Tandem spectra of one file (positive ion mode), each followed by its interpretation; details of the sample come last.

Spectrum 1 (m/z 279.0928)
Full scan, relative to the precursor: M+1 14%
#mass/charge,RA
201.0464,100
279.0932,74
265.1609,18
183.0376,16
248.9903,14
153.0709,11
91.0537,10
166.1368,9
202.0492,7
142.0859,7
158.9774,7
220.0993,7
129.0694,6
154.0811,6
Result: [M+H]+ of C18H15OP; best candidate, uncertain: Triphenylphosphine oxide, O=P(c1ccccc1)(c1ccccc1)c1ccccc1. Class: Benzene and substituted derivatives. Elutes at 24.2 min. CE 15.
Annotated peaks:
201.0464 = C12H10OP+ loss of C6H6
279.0932 = C18H16OP+ (precursor)
Chance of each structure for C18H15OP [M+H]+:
Triphenylphosphine oxide, O=P(c1ccccc1)(c1ccccc1)c1ccccc1 62%
none of these 38%

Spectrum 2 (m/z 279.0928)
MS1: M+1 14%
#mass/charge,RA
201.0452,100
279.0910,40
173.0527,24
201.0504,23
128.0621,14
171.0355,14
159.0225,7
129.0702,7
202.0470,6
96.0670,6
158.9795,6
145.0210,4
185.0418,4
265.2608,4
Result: [M+H]+ of C18H15OP; best candidate, uncertain: Triphenylphosphine oxide, O=P(c1ccccc1)(c1ccccc1)c1ccccc1. Class: Benzene and substituted derivatives. This scan alone may not settle the call. Elutes at 24.2 min. CE 15.
Annotated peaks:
201.0452 = C12H10OP+ loss of C6H6
279.0910 = C18H16OP+ (precursor)
Chance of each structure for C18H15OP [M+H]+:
Triphenylphosphine oxide, O=P(c1ccccc1)(c1ccccc1)c1ccccc1 58%
none of these 42%

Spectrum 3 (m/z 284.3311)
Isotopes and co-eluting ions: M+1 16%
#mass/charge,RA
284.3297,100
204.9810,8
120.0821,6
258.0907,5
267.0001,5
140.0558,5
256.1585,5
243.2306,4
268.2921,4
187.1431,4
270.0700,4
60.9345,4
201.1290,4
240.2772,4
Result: Unassigned. Elutes at 24.2 min. CE 15.

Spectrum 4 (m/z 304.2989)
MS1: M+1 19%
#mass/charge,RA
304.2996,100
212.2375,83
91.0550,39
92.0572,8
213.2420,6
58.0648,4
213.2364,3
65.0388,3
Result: [M]+ of C21H38N; a weak lead is Benzododecinium, CCCCCCCCCCCC[N+](C)(C)Cc1ccccc1 or something close to it. Elutes at 24.3 min. CE 15.
Annotated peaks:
58.0648 = C3H8N+
91.0550 = C7H7+
212.2375 = C14H30N+ loss of C7H8
304.2996 = C21H38N+ (precursor)
Chance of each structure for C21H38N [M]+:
Benzododecinium, CCCCCCCCCCCC[N+](C)(C)Cc1ccccc1 64%
none of these 36%

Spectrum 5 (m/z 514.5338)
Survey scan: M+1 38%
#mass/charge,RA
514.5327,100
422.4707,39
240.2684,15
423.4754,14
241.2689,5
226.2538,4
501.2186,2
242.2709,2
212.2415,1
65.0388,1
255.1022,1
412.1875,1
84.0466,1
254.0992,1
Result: [M]+ of C36H68N; a weak lead is benzyl-methyl-di(tetradecyl)azanium, CCCCCCCCCCCCCC[N+](C)(CCCCCCCCCCCCCC)Cc1ccccc1 or something close to it. Elutes at 24.3 min. CE 15.
Annotated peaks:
226.2538 = C15H32N+
240.2684 = C16H34N+
422.4707 = C29H60N+ loss of C7H8
514.5327 = C36H68N+ (precursor)
Chance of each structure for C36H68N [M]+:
benzyl-methyl-di(tetradecyl)azanium, CCCCCCCCCCCCCC[N+](C)(CCCCCCCCCCCCCC)Cc1ccccc1 37%
CCCCCCCCCCCCCCC[N+](C)(CCCCCCCCCCCCC)Cc1ccccc1 (in silico) 5%
none of these 58%

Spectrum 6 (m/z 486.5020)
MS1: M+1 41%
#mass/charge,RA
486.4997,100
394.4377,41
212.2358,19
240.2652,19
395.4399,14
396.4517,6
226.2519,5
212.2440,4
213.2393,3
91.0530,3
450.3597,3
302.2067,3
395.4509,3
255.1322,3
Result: Ion C34H64N+, likely [M]+ of C34H64N; structure open. Elutes at 24.3 min. CE 15.
Annotated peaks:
91.0530 = C7H7+
212.2358 = C14H30N+
226.2519 = C15H32N+
240.2652 = C16H34N+
394.4377 = C27H56N+ loss of C7H8
396.4517 = C27H58N+ loss of C7H6
486.4997 = C34H64N+ (precursor)
Chance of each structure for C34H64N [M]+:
CCCCCCCCCCCCCC[N+](C)(CCCCCCCCCCCC)Cc1ccccc1 (in silico) 17%
benzyl-methyl-di(tridecyl)azanium, CCCCCCCCCCCCC[N+](C)(CCCCCCCCCCCCC)Cc1ccccc1 6%
none of these 77%

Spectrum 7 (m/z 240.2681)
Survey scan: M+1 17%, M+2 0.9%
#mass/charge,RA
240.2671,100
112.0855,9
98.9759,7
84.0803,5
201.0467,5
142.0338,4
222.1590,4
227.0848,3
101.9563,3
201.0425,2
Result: Ion formula C16H34N+; adduct and structure open. May be an in-source fragment. Elutes at 24.3 min. CE 15.

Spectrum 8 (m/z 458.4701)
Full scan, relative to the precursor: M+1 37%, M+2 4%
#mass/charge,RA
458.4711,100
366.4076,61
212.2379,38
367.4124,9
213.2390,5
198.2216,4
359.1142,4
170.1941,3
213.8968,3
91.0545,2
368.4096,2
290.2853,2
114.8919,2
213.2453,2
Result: [M]+ of C32H60N; probably benzyl-didodecyl-methylazanium, CCCCCCCCCCCC[N+](C)(CCCCCCCCCCCC)Cc1ccccc1 or a near isomer. Class: Benzene and substituted derivatives. Elutes at 24.3 min. CE 15.
Annotated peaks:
91.0545 = C7H7+
198.2216 = C13H28N+
212.2379 = C14H30N+
366.4076 = C25H52N+ loss of C7H8
458.4711 = C32H60N+ (precursor)
Chance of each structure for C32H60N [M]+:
benzyl-didodecyl-methylazanium, CCCCCCCCCCCC[N+](C)(CCCCCCCCCCCC)Cc1ccccc1 74%
none of these 26%

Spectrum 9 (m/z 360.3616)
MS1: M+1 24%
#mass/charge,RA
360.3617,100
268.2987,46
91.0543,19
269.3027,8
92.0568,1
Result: [M]+ of C25H46N; probably Cetalkonium, CCCCCCCCCCCCCCCC[N+](C)(C)Cc1ccccc1 or a near isomer. Elutes at 24.3 min. CE 15.
Annotated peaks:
91.0543 = C7H7+
268.2987 = C18H38N+ loss of C7H8
360.3617 = C25H46N+ (precursor)
Chance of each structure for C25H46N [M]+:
Cetalkonium, CCCCCCCCCCCCCCCC[N+](C)(C)Cc1ccccc1 80%
none of these 20%

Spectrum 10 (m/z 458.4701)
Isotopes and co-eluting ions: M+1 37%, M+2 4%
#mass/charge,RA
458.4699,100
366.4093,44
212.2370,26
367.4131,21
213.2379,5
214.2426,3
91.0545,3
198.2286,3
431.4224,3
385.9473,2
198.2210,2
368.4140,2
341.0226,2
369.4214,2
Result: [M]+ of C32H60N; probably benzyl-didodecyl-methylazanium, CCCCCCCCCCCC[N+](C)(CCCCCCCCCCCC)Cc1ccccc1 or a near isomer. Class: Benzene and substituted derivatives. Elutes at 24.3 min. CE 15.
Annotated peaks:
91.0545 = C7H7+
198.2210 = C13H28N+
212.2370 = C14H30N+
366.4093 = C25H52N+ loss of C7H8
458.4699 = C32H60N+ (precursor)
Chance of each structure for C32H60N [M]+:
benzyl-didodecyl-methylazanium, CCCCCCCCCCCC[N+](C)(CCCCCCCCCCCC)Cc1ccccc1 73%
none of these 27%

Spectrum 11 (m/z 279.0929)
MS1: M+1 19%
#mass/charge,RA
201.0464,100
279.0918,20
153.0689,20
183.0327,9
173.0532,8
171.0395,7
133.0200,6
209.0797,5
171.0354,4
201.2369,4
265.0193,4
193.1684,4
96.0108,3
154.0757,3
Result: [M+H]+ of C18H15OP; best candidate, uncertain: Triphenylphosphine oxide, O=P(c1ccccc1)(c1ccccc1)c1ccccc1. Class: Benzene and substituted derivatives. Elutes at 24.4 min. CE 15.
Annotated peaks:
201.0464 = C12H10OP+ loss of C6H6
279.0918 = C18H16OP+ (precursor)
Chance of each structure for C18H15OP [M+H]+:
Triphenylphosphine oxide, O=P(c1ccccc1)(c1ccccc1)c1ccccc1 62%
none of these 38%

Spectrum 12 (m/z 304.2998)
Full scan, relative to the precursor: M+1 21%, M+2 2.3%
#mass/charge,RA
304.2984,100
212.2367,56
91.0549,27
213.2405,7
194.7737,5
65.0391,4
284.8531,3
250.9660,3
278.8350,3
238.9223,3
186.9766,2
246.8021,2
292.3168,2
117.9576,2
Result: [M]+ of C21H38N; probably Benzododecinium, CCCCCCCCCCCC[N+](C)(C)Cc1ccccc1 or a near isomer. This scan alone may not settle the call. Elutes at 24.4 min. CE 15.
Annotated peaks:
65.0391 = C5H5+
91.0549 = C7H7+
212.2367 = C14H30N+ loss of C7H8
304.2984 = C21H38N+ (precursor)
Chance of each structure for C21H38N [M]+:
Benzododecinium, CCCCCCCCCCCC[N+](C)(C)Cc1ccccc1 88%
none of these 12%

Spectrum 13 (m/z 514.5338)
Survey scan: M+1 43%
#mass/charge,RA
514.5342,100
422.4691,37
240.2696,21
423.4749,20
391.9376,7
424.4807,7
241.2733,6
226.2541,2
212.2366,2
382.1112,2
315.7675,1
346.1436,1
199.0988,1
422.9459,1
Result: [M]+ of C36H68N; a weak lead is benzyl-methyl-di(tetradecyl)azanium, CCCCCCCCCCCCCC[N+](C)(CCCCCCCCCCCCCC)Cc1ccccc1 or something close to it. Elutes at 24.4 min. CE 15.
Annotated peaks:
212.2366 = C14H30N+
226.2541 = C15H32N+
240.2696 = C16H34N+
422.4691 = C29H60N+ loss of C7H8
514.5342 = C36H68N+ (precursor)
Chance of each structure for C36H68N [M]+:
benzyl-methyl-di(tetradecyl)azanium, CCCCCCCCCCCCCC[N+](C)(CCCCCCCCCCCCCC)Cc1ccccc1 37%
CCCCCCCCCCCCCCC[N+](C)(CCCCCCCCCCCCC)Cc1ccccc1 (in silico) 5%
none of these 58%

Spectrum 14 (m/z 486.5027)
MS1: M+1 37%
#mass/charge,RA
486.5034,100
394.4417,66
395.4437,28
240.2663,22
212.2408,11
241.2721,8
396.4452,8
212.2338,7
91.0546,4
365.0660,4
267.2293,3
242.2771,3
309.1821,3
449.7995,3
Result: Ion C34H64N+, likely [M]+ of C34H64N; structure open. This scan alone may not settle the call. Elutes at 24.4 min. CE 15.
Annotated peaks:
91.0546 = C7H7+
240.2663 = C16H34N+
394.4417 = C27H56N+ loss of C7H8
486.5034 = C34H64N+ (precursor)
Chance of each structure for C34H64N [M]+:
CCCCCCCCCCCCCC[N+](C)(CCCCCCCCCCCC)Cc1ccccc1 (in silico) 14%
benzyl-methyl-di(tridecyl)azanium, CCCCCCCCCCCCC[N+](C)(CCCCCCCCCCCCC)Cc1ccccc1 5%
none of these 81%

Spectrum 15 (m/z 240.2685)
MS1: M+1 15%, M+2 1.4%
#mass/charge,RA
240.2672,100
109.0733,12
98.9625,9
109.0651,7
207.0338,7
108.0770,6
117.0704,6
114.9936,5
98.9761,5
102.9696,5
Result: Ion formula C16H34N+; adduct and structure open. May be an in-source fragment. Elutes at 24.4 min. CE 15.

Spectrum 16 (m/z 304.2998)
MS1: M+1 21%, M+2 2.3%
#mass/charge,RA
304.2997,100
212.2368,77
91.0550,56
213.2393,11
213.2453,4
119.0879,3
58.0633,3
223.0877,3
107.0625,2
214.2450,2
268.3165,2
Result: [M]+ of C21H38N; a weak lead is Benzododecinium, CCCCCCCCCCCC[N+](C)(C)Cc1ccccc1 or something close to it. Elutes at 24.4 min. CE 15.
Annotated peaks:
91.0550 = C7H7+
212.2368 = C14H30N+ loss of C7H8
304.2997 = C21H38N+ (precursor)
Chance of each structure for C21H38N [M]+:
Benzododecinium, CCCCCCCCCCCC[N+](C)(C)Cc1ccccc1 63%
none of these 37%

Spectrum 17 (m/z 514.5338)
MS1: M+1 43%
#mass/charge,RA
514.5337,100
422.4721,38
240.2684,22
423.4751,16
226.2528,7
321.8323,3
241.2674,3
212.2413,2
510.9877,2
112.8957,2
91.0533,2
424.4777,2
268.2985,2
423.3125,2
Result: [M]+ of C36H68N; a weak lead is benzyl-methyl-di(tetradecyl)azanium, CCCCCCCCCCCCCC[N+](C)(CCCCCCCCCCCCCC)Cc1ccccc1 or something close to it. Elutes at 24.5 min. CE 15.
Annotated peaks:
91.0533 = C7H7+
226.2528 = C15H32N+
240.2684 = C16H34N+
422.4721 = C29H60N+ loss of C7H8
514.5337 = C36H68N+ (precursor)
Chance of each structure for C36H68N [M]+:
benzyl-methyl-di(tetradecyl)azanium, CCCCCCCCCCCCCC[N+](C)(CCCCCCCCCCCCCC)Cc1ccccc1 37%
CCCCCCCCCCCCCCC[N+](C)(CCCCCCCCCCCCC)Cc1ccccc1 (in silico) 5%
none of these 58%

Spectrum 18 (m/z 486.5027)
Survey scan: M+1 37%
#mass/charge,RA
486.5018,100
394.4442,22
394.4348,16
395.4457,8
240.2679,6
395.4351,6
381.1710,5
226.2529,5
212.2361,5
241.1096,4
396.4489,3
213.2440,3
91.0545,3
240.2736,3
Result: Ion C34H64N+, likely [M]+ of C34H64N; structure open. This scan alone may not settle the call. Elutes at 24.5 min. CE 15.
Annotated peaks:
91.0545 = C7H7+
212.2361 = C14H30N+
226.2529 = C15H32N+
240.2679 = C16H34N+
394.4348 = C27H56N+ loss of C7H8
486.5018 = C34H64N+ (precursor)
Chance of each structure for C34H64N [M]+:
benzyl-methyl-di(tridecyl)azanium, CCCCCCCCCCCCC[N+](C)(CCCCCCCCCCCCC)Cc1ccccc1 16%
CCCCCCCCCCCCCC[N+](C)(CCCCCCCCCCCC)Cc1ccccc1 (in silico) 12%
none of these 72%

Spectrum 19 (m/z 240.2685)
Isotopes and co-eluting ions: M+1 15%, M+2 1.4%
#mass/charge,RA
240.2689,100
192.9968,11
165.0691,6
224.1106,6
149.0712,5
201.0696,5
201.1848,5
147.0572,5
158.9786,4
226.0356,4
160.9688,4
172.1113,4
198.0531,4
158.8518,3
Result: Ion formula C16H34N+; adduct and structure open. May be an in-source fragment. Elutes at 24.5 min. CE 15.

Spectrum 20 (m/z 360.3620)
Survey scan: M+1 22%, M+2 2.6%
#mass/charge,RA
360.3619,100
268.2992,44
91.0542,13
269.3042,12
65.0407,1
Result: [M]+ of C25H46N; probably Cetalkonium, CCCCCCCCCCCCCCCC[N+](C)(C)Cc1ccccc1 or a near isomer. Elutes at 24.5 min. CE 15.
Annotated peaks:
91.0542 = C7H7+
268.2992 = C18H38N+ loss of C7H8
360.3619 = C25H46N+ (precursor)
Chance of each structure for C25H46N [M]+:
Cetalkonium, CCCCCCCCCCCCCCCC[N+](C)(C)Cc1ccccc1 80%
none of these 20%

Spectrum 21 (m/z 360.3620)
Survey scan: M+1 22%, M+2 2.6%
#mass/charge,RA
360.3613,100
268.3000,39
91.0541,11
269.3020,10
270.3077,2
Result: [M]+ of C25H46N; probably Cetalkonium, CCCCCCCCCCCCCCCC[N+](C)(C)Cc1ccccc1 or a near isomer. Class: Benzene and substituted derivatives. Elutes at 24.5 min. CE 15.
Annotated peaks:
91.0541 = C7H7+
268.3000 = C18H38N+ loss of C7H8
360.3613 = C25H46N+ (precursor)
Chance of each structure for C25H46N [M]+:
Cetalkonium, CCCCCCCCCCCCCCCC[N+](C)(C)Cc1ccccc1 80%
none of these 20%

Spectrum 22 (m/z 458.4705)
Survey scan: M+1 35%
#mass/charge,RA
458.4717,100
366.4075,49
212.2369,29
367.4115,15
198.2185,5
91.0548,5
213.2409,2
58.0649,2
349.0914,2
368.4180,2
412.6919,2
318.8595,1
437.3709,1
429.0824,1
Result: [M]+ of C32H60N; probably benzyl-didodecyl-methylazanium, CCCCCCCCCCCC[N+](C)(CCCCCCCCCCCC)Cc1ccccc1 or a near isomer. Class: Benzene and substituted derivatives. Elutes at 24.5 min. CE 15.
Annotated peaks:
58.0649 = C3H8N+
91.0548 = C7H7+
198.2185 = C13H28N+
212.2369 = C14H30N+
366.4075 = C25H52N+ loss of C7H8
458.4717 = C32H60N+ (precursor)
Chance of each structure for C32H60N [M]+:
benzyl-didodecyl-methylazanium, CCCCCCCCCCCC[N+](C)(CCCCCCCCCCCC)Cc1ccccc1 74%
none of these 26%

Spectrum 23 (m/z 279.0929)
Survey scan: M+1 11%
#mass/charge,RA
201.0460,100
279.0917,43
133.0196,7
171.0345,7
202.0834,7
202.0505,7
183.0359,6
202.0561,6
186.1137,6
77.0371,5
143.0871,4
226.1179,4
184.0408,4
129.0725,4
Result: [M+H]+ of C18H15OP, probably Triphenylphosphine oxide, O=P(c1ccccc1)(c1ccccc1)c1ccccc1. Elutes at 24.5 min. CE 15.
Annotated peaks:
201.0460 = C12H10OP+ (piece *P(=O)(c1ccccc1)c1ccccc1)
279.0917 = C18H16OP+ (precursor)
Chance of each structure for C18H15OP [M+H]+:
Triphenylphosphine oxide, O=P(c1ccccc1)(c1ccccc1)c1ccccc1 84%
none of these 16%

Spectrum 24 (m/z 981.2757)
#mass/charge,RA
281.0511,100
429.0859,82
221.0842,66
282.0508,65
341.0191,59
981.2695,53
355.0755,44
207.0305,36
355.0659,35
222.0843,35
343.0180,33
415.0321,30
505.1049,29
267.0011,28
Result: Likely siloxane background ion. Elutes at 24.6 min. CE 15.

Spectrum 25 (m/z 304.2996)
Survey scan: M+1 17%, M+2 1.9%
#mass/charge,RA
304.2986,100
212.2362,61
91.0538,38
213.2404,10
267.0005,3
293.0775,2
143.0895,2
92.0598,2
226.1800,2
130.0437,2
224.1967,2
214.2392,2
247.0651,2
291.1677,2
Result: [M]+ of C21H38N; probably Benzododecinium, CCCCCCCCCCCC[N+](C)(C)Cc1ccccc1 or a near isomer. This scan alone may not settle the call. Elutes at 24.6 min. CE 15.
Annotated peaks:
91.0538 = C7H7+
212.2362 = C14H30N+ loss of C7H8
304.2986 = C21H38N+ (precursor)
Chance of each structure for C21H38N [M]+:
Benzododecinium, CCCCCCCCCCCC[N+](C)(C)Cc1ccccc1 88%
none of these 12%

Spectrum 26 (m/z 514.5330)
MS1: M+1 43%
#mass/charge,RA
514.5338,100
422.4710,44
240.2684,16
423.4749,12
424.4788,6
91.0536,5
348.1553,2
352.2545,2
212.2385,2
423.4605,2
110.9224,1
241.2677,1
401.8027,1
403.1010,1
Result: Ion formula probably C36H68N+. This scan alone may not settle the call. Elutes at 24.6 min. CE 15.
Annotated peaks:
91.0536 = C7H7+
240.2684 = C16H34N+
422.4710 = C29H60N+ loss of C7H8
514.5338 = C36H68N+ (precursor)
Chance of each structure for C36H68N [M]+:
benzyl-methyl-di(tetradecyl)azanium, CCCCCCCCCCCCCC[N+](C)(CCCCCCCCCCCCCC)Cc1ccccc1 24%
none of these 76%

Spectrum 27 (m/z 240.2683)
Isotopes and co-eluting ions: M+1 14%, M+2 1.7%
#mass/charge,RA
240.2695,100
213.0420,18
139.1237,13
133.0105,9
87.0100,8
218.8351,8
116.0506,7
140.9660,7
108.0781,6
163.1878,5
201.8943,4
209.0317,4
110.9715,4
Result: Ion formula probably C16H34N+. May be an in-source fragment. Elutes at 24.6 min. CE 15.

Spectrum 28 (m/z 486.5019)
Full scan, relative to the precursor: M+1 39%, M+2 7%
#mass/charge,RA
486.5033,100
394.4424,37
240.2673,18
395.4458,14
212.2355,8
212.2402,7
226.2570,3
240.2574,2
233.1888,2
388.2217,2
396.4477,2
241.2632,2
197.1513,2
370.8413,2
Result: Ion formula probably C34H64N+. The call may need more than this one scan. Elutes at 24.6 min. CE 15.
Annotated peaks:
212.2355 = C14H30N+
240.2673 = C16H34N+
394.4424 = C27H56N+ loss of C7H8
486.5033 = C34H64N+ (precursor)
Chance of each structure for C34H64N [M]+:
benzyl-methyl-di(tridecyl)azanium, CCCCCCCCCCCCC[N+](C)(CCCCCCCCCCCCC)Cc1ccccc1 11%
CCCCCCCCCCCCCC[N+](C)(CCCCCCCCCCCC)Cc1ccccc1 (in silico) 8%
none of these 81%

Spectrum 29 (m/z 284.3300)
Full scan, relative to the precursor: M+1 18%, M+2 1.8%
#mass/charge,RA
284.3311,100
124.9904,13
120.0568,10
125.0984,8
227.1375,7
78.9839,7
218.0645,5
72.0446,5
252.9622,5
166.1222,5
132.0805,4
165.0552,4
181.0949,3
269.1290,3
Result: Small ions: 72.0446 C3H6NO+. Elutes at 24.6 min. CE 15.

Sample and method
MS platform: Waters SYNAPT G2-S
